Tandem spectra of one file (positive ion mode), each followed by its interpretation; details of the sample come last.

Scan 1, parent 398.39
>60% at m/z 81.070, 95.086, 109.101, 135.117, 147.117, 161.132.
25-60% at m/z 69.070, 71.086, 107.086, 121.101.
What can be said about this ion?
By mass alone: 147.117 C11H15+, 135.117 C10H15+, 109.101 C8H13+, 107.086 C8H11+, 95.086 C7H11+, 81.070 C6H9+, 71.086 C5H11+, 69.070 C5H9+. Eluted at 617 s.

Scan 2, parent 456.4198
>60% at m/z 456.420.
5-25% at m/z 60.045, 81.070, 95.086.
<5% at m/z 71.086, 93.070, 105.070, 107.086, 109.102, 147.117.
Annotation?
By mass alone: 147.117 C11H15+, 109.102 C8H13+, 107.086 C8H11+, 105.070 C8H9+, 95.086 C7H11+, 93.070 C7H9+, 81.070 C6H9+, 71.086 C5H11+. Eluted at 617 s.

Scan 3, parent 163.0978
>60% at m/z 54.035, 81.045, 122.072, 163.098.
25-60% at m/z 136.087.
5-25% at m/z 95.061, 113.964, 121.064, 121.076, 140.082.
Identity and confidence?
By mass alone: 136.087 C7H10N3+, 122.072 C6H8N3+, 121.076 C7H9N2+, 95.061 C5H7N2+, 81.045 C4H5N2+. Eluted at 622 s.

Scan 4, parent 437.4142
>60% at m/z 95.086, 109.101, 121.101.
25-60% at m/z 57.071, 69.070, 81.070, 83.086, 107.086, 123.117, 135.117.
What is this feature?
By mass alone: 135.117 C10H15+, 123.117 C9H15+, 109.101 C8H13+, 107.086 C8H11+, 95.086 C7H11+, 83.086 C6H11+, 81.070 C6H9+, 69.070 C5H9+. Eluted at 616 s.

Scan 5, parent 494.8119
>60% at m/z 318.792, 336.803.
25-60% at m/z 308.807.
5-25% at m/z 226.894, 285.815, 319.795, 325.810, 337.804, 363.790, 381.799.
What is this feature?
Likely inorganic or metal-containing ion. Estimated probability 0.80. Eluted at 618 s.

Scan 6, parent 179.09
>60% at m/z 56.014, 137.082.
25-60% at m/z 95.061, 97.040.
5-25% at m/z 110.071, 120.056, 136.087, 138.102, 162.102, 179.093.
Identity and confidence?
By mass alone: 137.082 C6H9N4+, 110.071 C5H8N3+, 97.040 C4H5N2O+, 95.061 C5H7N2+. Often a marker: 110.071 (histidine immonium); isomers are possible. Eluted at 617 s.

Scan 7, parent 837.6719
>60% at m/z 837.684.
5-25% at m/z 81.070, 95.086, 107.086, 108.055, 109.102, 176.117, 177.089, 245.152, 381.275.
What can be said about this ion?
By mass alone: 109.102 C8H13+, 107.086 C8H11+, 95.086 C7H11+, 81.070 C6H9+. Eluted at 618 s.

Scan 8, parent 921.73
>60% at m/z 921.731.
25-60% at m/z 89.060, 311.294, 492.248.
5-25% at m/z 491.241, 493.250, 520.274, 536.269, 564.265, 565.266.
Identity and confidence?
By mass alone: 89.060 C4H9O2+. Often a marker: 89.060 (polyethylene glycol unit); isomers are possible. Eluted at 625 s.

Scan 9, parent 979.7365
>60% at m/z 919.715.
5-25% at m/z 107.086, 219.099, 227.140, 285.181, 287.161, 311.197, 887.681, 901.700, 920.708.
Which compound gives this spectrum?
By mass alone: 107.086 C8H11+. Eluted at 615 s.

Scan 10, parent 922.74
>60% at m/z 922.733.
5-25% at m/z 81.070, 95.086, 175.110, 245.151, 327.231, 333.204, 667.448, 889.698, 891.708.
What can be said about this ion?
By mass alone: 95.086 C7H11+, 81.070 C6H9+. Eluted at 618 s.

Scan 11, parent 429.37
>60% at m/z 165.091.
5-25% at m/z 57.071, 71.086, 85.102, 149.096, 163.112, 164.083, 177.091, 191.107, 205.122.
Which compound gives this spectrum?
By mass alone: 163.112 C11H15O+, 149.096 C10H13O+, 85.102 C6H13+, 71.086 C5H11+. Eluted at 626 s.

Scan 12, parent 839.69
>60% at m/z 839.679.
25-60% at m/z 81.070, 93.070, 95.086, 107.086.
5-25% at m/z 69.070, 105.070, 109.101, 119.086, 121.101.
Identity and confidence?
By mass alone: 119.086 C9H11+, 109.101 C8H13+, 107.086 C8H11+, 105.070 C8H9+, 95.086 C7H11+, 93.070 C7H9+, 81.070 C6H9+, 69.070 C5H9+. Eluted at 614 s.

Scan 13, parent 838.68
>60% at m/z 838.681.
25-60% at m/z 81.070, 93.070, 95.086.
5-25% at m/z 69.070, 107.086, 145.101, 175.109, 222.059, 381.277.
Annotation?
By mass alone: 145.101 C11H13+, 107.086 C8H11+, 95.086 C7H11+, 93.070 C7H9+, 81.070 C6H9+, 69.070 C5H9+. Eluted at 615 s.

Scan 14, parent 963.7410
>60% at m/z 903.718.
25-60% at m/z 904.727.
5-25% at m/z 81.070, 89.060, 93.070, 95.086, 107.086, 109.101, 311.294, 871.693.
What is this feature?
By mass alone: 109.101 C8H13+, 107.086 C8H11+, 95.086 C7H11+, 93.070 C7H9+, 89.060 C4H9O2+, 81.070 C6H9+. Eluted at 617 s.

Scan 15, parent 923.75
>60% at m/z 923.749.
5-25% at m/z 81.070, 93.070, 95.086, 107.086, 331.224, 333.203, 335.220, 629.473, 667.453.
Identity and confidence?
By mass alone: 107.086 C8H11+, 95.086 C7H11+, 93.070 C7H9+, 81.070 C6H9+. Eluted at 615 s.

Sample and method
Organism: Euphorbiaceae
Acquired on: Q-Exactive Plus
Preparation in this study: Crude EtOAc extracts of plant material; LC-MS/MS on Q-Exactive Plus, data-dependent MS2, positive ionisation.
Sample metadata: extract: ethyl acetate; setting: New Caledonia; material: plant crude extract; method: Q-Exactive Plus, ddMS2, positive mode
Data set: New Caledonian Euphorbiaceae part2
Repository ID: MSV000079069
